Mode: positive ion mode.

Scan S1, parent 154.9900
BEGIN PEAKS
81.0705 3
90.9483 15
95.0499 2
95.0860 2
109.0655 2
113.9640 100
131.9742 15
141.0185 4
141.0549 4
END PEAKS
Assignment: Reads as iron adduct ion (FeC4H7N2O+). (p = 0.86). Retention time: 4.1 min.

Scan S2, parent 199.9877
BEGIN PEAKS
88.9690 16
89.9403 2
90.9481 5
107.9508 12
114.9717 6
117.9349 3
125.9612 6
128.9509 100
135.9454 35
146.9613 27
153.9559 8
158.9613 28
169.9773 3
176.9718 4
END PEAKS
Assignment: Likely inorganic or metal-containing ion. (p = 0.80). Retention time: 4.1 min.

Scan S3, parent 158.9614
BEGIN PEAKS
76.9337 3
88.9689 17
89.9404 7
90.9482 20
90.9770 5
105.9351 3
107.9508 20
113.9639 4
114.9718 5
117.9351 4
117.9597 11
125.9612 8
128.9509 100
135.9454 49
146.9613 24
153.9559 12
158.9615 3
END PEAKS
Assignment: Likely inorganic or metal-containing ion. (p = 0.80). Retention time: 4.1 min.

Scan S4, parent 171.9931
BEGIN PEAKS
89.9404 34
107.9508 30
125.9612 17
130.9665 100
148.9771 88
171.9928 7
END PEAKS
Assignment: Likely inorganic or metal-containing ion. (p = 0.80). Retention time: 4.5 min.

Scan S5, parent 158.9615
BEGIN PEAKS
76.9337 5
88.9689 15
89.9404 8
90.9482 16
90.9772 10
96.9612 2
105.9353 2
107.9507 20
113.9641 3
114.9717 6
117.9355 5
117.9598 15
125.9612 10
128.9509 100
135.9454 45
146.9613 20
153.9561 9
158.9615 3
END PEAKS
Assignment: Likely inorganic or metal-containing ion. (p = 0.80). Retention time: 4.6 min.

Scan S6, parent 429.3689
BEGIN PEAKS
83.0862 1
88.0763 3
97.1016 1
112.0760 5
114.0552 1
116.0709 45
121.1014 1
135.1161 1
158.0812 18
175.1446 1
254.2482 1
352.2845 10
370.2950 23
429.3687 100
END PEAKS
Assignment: Best ion formula, uncertain: C24H49N2O4+. Likely class: Carboxylic acids and derivatives. (p = 0.69). Retention time: 4.6 min.
Peaks: 88.0763: C4H10NO+ | 112.0760: C6H10NO+ | 116.0709: C5H10NO2+ | 158.0812: C7H12NO3+ | 352.2845: C21H38NO3+ loss of C3H11NO | 370.2950: C21H40NO4+ loss of C3H9N | 429.3687: C24H49N2O4+ (precursor)

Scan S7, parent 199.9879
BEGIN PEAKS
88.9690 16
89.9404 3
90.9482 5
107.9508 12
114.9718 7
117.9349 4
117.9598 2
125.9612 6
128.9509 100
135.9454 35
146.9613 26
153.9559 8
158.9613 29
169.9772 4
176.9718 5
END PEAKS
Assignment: Likely inorganic or metal-containing ion. (p = 0.80). Retention time: 4.7 min.

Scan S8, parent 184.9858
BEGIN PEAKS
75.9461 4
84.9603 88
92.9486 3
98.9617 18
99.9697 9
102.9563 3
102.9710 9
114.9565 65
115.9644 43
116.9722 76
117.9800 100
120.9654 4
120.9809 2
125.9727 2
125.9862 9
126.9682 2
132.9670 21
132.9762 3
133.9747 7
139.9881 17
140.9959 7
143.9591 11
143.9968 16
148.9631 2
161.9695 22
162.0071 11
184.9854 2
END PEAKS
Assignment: Likely inorganic or metal-containing ion. (p = 0.80). Retention time: 4.9 min.

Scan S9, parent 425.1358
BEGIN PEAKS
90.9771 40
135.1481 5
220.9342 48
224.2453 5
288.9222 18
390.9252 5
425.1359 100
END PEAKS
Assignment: Best ion formula, uncertain: C22H26KO6+. Another ion of the same compound would help confirm this. Some main peaks are unassigned, so the spectrum may be mixed. Retention time: 5.0 min.

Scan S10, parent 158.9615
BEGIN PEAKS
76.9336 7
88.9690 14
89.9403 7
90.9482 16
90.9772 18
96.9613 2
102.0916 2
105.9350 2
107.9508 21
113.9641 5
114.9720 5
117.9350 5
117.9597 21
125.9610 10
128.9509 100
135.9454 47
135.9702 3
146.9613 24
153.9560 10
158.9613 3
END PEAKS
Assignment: Likely inorganic or metal-containing ion. (p = 0.80). Retention time: 5.0 min.

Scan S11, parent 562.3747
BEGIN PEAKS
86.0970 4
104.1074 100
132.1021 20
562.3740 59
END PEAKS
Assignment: [M+H]+ of C32H51NO7; a weak lead is LDGCC 22:6, CCC=CCC=CCC=CCC=CCC=CCC=CCCC(=O)OCC(O)COC(OCC[N+](C)(C)C)C(=O)[O-] or something close to it. Likely class: Glycerolipids. (p = 0.67). Retention time: 5.2 min.
Candidates for C32H51NO7 [M+H]+, with the chance of each: LDGCC 22:6, CCC=CCC=CCC=CCC=CCC=CCC=CCCC(=O)OCC(O)COC(OCC[N+](C)(C)C)C(=O)[O-] 67% | CCC=CCC=CCC=CCC=CCC=CCC=CCCC(=O)OC(CO)COC(OCC[N+](C)(C)C)C(=O)[O-] (in silico) 3% | none of these 30%
Peaks: 86.0970: C5H12N+ | 104.1074: C5H14NO+ | 132.1021: C6H14NO2+ | 562.3740: C32H52NO7+ (precursor)

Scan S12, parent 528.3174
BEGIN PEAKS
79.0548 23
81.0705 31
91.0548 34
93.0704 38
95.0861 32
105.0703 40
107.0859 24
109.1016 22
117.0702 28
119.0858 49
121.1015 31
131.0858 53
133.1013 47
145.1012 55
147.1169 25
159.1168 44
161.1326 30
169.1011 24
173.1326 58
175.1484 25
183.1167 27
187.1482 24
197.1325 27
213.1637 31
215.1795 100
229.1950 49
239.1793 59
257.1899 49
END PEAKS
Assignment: Best ion formula, uncertain: C27H46NO9+. (p = 0.60). Retention time: 5.3 min.
Peaks: 79.0548: C6H7+ | 81.0705: C6H9+ | 91.0548: C7H7+ | 93.0704: C7H9+ | 95.0861: C7H11+ | 105.0703: C8H9+ | 107.0859: C8H11+ | 109.1016: C8H13+ | 117.0702: C9H9+ | 119.0858: C9H11+ | 121.1015: C9H13+ | 131.0858: C10H11+ | 133.1013: C10H13+ | 145.1012: C11H13+ | 147.1169: C11H15+ | 159.1168: C12H15+ | 161.1326: C12H17+ | 169.1011: C13H13+ | 173.1326: C13H17+ | 175.1484: C13H19+ | 183.1167: C14H15+ | 187.1482: C14H19+ | 197.1325: C15H17+ | 213.1637: C16H21+ | 215.1795: C16H23+ | 229.1950: C17H25+ | 239.1793: C18H23+ | 257.1899: C18H25O+

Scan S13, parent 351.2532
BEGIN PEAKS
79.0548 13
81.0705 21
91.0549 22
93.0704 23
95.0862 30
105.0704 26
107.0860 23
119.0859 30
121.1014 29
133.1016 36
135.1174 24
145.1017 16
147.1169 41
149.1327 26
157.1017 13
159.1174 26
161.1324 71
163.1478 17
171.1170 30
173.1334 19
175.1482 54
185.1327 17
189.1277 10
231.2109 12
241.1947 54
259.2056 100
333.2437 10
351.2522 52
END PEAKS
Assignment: Probably MG 18:4, C21H34O4, as [M+H]+. (p = 0.71). Retention time: 5.4 min.
Peaks: 79.0548: C6H7+ | 81.0705: C6H9+ | 91.0549: C7H7+ | 93.0704: C7H9+ | 95.0862: C7H11+ | 105.0704: C8H9+ | 107.0860: C8H11+ | 119.0859: C9H11+ | 121.1014: C9H13+ | 133.1016: C10H13+ | 135.1174: C10H15+ | 145.1017: C11H13+ | 147.1169: C11H15+ | 149.1327: C11H17+ | 157.1017: C12H13+ | 159.1174: C12H15+ | 161.1324: C12H17+ | 163.1478: C12H19+ | 171.1170: C13H15+ | 173.1334: C13H17+ | 175.1482: C13H19+ | 185.1327: C14H17+ | 189.1277: C13H17O+ | 231.2109: C17H27+ | 259.2056: C18H27O+ loss of C3H8O3 | 333.2437: C21H33O3+ loss of H2O | 351.2522: C21H35O4+ (precursor)

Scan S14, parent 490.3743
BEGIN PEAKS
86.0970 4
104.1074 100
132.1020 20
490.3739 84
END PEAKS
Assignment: Likely LDGCC 16:0, CCCCCCCCCCCCCCCC(=O)OCC(O)COC(OCC[N+](C)(C)C)C(=O)[O-] or a close isomer (C26H51NO7, [M+H]+). (p = 0.84). Retention time: 5.4 min.
Candidates for C26H51NO7 [M+H]+, with the chance of each: LDGCC 16:0, CCCCCCCCCCCCCCCC(=O)OCC(O)COC(OCC[N+](C)(C)C)C(=O)[O-] 84% | none of these 16%
Peaks: 104.1074: C5H14NO+ | 132.1020: C6H14NO2+ | 490.3739: C26H52NO7+ (precursor)

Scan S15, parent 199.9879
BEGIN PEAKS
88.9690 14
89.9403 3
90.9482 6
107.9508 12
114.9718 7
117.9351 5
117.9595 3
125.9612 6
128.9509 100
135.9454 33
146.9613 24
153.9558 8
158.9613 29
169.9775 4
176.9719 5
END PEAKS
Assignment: Likely inorganic or metal-containing ion. (p = 0.80). Retention time: 5.4 min.

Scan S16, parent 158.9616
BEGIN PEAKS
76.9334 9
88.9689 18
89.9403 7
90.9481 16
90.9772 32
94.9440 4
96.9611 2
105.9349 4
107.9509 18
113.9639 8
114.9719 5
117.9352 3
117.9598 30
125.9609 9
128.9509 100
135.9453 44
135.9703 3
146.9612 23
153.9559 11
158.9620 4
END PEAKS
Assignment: Likely inorganic or metal-containing ion. (p = 0.80). Retention time: 5.5 min.

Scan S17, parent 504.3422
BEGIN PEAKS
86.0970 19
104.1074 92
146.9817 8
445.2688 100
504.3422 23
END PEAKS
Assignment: Tentatively the lipid LPC O-16:0 (C24H52NO6P, [M+Na]+). (p = 0.64). Retention time: 5.9 min.
Peaks: 86.0970: C5H12N+ | 104.1074: C5H14NO+ | 146.9817: C2H5NaO4P+ | 445.2688: C21H43NaO6P+ loss of C3H9N | 504.3422: C24H52NNaO6P+ (precursor)

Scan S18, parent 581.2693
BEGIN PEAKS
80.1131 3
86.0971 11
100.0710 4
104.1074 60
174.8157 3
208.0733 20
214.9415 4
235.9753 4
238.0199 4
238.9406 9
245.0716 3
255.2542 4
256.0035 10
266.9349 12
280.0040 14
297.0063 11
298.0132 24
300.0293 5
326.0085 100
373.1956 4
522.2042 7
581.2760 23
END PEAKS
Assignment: Unassigned. Retention time: 6.0 min.

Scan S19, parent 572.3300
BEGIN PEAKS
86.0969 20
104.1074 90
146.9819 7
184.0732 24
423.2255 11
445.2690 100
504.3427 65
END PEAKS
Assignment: No annotation. Retention time: 6.0 min.

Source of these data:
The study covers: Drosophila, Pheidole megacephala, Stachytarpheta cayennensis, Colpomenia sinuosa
Acquired on: Q Exactive
Material: insect
Method: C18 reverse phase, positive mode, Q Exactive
Extract: methanol-water (4:1)
Latitude and longitude as deposited: 21.64 N, 158.07 W
Data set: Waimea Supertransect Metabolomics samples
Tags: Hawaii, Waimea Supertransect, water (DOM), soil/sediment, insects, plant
